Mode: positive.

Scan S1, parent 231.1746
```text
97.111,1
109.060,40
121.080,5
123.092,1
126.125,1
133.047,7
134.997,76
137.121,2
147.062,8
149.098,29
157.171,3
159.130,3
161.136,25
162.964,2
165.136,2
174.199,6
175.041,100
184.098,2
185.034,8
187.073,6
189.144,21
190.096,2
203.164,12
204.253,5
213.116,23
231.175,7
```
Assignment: The ion is C16H23O+. This scan alone may not settle the call. Some main peaks are unassigned, so the spectrum may be mixed. Retention 9.5 min.

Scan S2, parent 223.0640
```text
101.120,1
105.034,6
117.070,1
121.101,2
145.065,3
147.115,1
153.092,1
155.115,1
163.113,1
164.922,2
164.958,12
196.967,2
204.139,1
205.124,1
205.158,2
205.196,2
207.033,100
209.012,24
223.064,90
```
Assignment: Reads as siloxane background ion. Confidence 0.95. Retention 10.5 min.

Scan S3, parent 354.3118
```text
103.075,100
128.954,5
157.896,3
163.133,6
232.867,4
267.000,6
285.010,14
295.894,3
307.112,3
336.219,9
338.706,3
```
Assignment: Reads as siloxane background ion. This scan alone may not settle the call. Confidence 0.93. Retention 9.9 min.

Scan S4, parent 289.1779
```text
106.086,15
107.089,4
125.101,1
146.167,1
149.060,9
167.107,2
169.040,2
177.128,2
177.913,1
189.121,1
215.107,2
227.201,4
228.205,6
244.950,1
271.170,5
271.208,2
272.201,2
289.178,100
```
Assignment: Small ions: 167.107 C10H15O2+. Retention 8.9 min.

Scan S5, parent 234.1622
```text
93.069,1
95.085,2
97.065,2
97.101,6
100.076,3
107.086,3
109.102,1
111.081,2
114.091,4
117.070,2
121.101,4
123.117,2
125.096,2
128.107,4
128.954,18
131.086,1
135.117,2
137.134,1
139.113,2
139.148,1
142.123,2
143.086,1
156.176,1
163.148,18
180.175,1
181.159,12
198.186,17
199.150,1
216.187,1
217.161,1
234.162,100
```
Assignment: Best ion formula, uncertain: C12H25ClNO+. This scan alone may not settle the call. Retention 10.4 min.

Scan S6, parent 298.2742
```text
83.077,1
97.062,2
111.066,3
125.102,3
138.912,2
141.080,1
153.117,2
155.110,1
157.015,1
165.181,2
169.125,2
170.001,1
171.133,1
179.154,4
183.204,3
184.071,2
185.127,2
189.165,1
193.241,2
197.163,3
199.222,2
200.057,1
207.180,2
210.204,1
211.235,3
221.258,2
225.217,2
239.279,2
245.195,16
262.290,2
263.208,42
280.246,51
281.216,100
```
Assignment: Best ion formula, uncertain: C18H36NO2+. This scan alone may not settle the call. Some main peaks are unassigned, so the spectrum may be mixed. Retention 10.1 min.

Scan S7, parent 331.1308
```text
98.984,3 <H4O4P+>
101.060,5 <C5H9O2+>
128.954,1
149.060,1
175.016,65 <C6H8O4P+ (loss of C9H16O2)>
176.989,1
181.026,1
227.047,6 <C10H12O4P+ (loss of C5H12O2)>
231.078,19 <C10H16O4P+ (loss of C5H8O2)>
271.248,1
275.068,18 <C11H16O6P+ (loss of C4H8)>
331.131,100 <precursor>
```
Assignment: Best ion formula, uncertain: C15H24O6P+. Confidence 0.50. Retention 9.3 min.
Structure candidates for C15H23O6P [M+H]+, most likely first: CCCCOP(=O)(OCC1(CO)COC1)Oc1ccccc1 (in silico), p=0.15; none of these, p=0.85

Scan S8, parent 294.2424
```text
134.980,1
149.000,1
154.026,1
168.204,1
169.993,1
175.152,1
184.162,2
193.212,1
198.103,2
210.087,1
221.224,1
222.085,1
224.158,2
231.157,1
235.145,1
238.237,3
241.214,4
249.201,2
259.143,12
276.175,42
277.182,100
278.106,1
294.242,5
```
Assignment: The ion is C18H32NO2+. This scan alone may not settle the call. Some main peaks are unassigned, so the spectrum may be mixed. Retention 10.2 min.

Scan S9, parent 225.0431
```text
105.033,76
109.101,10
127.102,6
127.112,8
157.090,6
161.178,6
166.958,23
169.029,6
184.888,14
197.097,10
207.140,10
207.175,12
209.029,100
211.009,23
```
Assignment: Unassigned. Retention 11.0 min.

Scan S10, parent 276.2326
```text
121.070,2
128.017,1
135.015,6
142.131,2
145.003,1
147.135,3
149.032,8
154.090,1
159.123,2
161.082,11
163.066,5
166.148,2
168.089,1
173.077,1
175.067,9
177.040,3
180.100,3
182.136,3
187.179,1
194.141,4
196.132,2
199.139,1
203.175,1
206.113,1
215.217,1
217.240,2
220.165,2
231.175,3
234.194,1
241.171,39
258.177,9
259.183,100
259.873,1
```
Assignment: The ion is C18H30NO+. This scan alone may not settle the call. Some main peaks are unassigned, so the spectrum may be mixed. Retention 8.5 min.

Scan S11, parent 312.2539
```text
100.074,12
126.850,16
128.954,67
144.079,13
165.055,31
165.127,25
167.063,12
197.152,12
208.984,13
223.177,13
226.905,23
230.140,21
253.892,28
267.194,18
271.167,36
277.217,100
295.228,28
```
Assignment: Ion C18H34NO3+, likely [M+NH4]+ of C18H30O3; structure open. Retention 8.6 min.

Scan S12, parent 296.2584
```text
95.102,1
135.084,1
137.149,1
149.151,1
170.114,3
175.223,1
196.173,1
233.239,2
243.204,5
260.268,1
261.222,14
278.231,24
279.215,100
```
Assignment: The ion is C18H34NO2+. This scan alone may not settle the call. Some main peaks are unassigned, so the spectrum may be mixed. Retention 9.7 min.

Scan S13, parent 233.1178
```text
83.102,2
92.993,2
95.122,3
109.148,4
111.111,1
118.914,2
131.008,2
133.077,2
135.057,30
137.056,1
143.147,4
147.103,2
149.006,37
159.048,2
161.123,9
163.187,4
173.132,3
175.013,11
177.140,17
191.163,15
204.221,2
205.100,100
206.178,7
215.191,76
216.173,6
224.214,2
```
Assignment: The ion is C14H17O3+. This scan alone may not settle the call. Some main peaks are unassigned, so the spectrum may be mixed. Retention 8.2 min.

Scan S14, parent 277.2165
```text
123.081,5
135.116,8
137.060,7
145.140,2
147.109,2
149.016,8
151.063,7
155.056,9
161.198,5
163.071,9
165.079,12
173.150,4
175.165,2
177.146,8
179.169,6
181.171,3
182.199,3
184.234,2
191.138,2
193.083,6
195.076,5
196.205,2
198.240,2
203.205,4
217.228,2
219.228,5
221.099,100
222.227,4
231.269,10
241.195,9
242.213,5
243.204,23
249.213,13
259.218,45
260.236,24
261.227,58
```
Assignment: Best ion formula, uncertain: C18H29O2+. Some main peaks are unassigned, so the spectrum may be mixed. Retention 10.8 min.

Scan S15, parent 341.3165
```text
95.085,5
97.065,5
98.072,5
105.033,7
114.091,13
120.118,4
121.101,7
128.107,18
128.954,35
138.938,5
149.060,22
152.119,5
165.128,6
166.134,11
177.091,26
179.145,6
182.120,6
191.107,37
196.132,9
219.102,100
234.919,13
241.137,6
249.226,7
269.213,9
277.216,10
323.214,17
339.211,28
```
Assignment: Small ions: 128.107 C7H14NO+, 121.101 C9H13+, 114.091 C6H12NO+, 97.065 C6H9O+, 95.085 C7H11+. Retention 10.8 min.

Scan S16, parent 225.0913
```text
105.034,7 <C7H5O+ (loss of C8H8O)>
165.070,23 <C13H9+ (loss of C2H4O2)>
166.078,1
166.958,2
197.097,100 <C14H13O+ (loss of CO)>
225.092,54 <precursor>
```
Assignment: Tentatively methyl 2-hydroxy-2,2-diphenylacetate, COC(=O)C(O)(c1ccccc1)c1ccccc1 (C15H14O3, [M+H-H2O]+). Confidence 0.69. Retention 8.7 min.
Structure candidates for C15H14O3 [M+H-H2O]+, most likely first: methyl 2-hydroxy-2,2-diphenylacetate, COC(=O)C(O)(c1ccccc1)c1ccccc1, p=0.69; none of these, p=0.31

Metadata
Source: Homo sapiens
Acquired on: LTQ Orbitrap Velos
Method: lipidomics, positive mode
Time: 7 hours
Treatment: mock infection
Material: Calu-3 2B4 cells
Dataset: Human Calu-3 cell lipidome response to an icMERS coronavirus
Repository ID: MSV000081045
